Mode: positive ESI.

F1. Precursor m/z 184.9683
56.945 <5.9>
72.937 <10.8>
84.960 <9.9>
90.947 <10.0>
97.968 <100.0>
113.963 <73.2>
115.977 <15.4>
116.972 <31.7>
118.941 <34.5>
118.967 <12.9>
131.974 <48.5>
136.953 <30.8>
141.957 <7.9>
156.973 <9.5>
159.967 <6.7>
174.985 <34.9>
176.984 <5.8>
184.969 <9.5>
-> Likely inorganic or metal-containing ion. It comes off at 12.5 min.

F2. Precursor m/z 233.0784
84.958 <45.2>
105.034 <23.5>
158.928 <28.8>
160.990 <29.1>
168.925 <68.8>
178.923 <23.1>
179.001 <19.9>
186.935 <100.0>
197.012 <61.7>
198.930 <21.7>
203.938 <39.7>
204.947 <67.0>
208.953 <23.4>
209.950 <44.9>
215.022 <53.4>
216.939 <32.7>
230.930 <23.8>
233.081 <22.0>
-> Likely inorganic or metal-containing ion. A better scan would help confirm this. It comes off at 12.5 min.

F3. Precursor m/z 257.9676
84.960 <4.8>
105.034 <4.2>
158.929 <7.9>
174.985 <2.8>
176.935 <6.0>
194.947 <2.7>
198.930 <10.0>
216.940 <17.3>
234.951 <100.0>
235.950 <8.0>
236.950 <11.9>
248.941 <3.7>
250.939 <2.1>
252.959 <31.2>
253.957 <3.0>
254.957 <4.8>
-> Likely inorganic or metal-containing ion. It comes off at 12.5 min.

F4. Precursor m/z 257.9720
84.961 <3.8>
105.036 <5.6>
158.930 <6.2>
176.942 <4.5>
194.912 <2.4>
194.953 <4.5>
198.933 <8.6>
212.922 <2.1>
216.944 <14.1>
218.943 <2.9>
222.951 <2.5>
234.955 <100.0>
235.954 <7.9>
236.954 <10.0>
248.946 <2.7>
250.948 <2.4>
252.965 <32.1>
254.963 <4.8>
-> Likely inorganic or metal-containing ion. It comes off at 12.5 min.

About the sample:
Source: Homo sapiens
Instrument: impact
This injection: method: C18 RP-UHPLC, positive mode, Bruker Maxis Impact; material: Stool
Project: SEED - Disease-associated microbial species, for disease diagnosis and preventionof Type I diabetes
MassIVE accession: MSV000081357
